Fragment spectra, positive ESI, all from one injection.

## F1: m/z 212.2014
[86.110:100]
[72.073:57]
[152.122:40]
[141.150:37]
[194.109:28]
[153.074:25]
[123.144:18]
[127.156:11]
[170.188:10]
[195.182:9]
Ion formula probably C13H26NO+. Much of the strong signal is not assigned to this ion. RT = 2024 s

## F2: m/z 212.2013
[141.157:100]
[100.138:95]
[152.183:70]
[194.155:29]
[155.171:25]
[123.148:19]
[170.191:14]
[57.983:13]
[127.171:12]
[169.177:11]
Ion formula probably C13H26NO+. This scan alone may not settle the call. Much of the strong signal is not assigned to this ion. RT = 2035 s

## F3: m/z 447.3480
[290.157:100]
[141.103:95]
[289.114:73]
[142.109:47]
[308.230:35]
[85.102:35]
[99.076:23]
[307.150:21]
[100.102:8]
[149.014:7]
Ion formula probably C28H47O4+. This scan alone may not settle the call. Much of the strong signal is not assigned to this ion. RT = 2026 s

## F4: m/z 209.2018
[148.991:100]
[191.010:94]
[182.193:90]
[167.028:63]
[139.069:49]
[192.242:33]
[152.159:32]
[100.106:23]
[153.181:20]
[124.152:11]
Reads as siloxane background ion. This scan alone may not settle the call. (p = 0.93). RT = 2022 s

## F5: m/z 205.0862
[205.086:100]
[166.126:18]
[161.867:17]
Ion formula probably C12H13O3+. This scan alone may not settle the call. RT = 2015 s

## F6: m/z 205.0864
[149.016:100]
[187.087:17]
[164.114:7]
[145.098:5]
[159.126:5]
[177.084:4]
Ion formula probably C12H13O3+. This scan alone may not settle the call. Much of the strong signal is not assigned to this ion. RT = 2026 s

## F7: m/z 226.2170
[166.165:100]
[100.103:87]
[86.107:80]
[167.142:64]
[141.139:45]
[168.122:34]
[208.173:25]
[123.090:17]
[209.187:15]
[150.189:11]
Ion formula probably C14H28NO+. Much of the strong signal is not assigned to this ion. RT = 2031 s

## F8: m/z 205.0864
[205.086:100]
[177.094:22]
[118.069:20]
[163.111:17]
Ion formula probably C12H13O3+. This scan alone may not settle the call. RT = 2026 s

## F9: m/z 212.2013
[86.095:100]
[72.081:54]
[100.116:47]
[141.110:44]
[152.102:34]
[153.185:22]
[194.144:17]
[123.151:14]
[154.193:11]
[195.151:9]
Ion formula probably C13H26NO+. RT = 2012 s

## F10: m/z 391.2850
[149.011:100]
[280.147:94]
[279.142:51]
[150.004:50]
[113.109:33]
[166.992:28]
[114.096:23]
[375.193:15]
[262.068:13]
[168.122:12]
Ion formula probably C24H39O4+. This scan alone may not settle the call. Much of the strong signal is not assigned to this ion. RT = 2005 s

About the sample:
Mass spectrometer: LTQ Velos ETD
Method: LC-MS/MS lipidomics, positive mode
Run type: pooled QC
Data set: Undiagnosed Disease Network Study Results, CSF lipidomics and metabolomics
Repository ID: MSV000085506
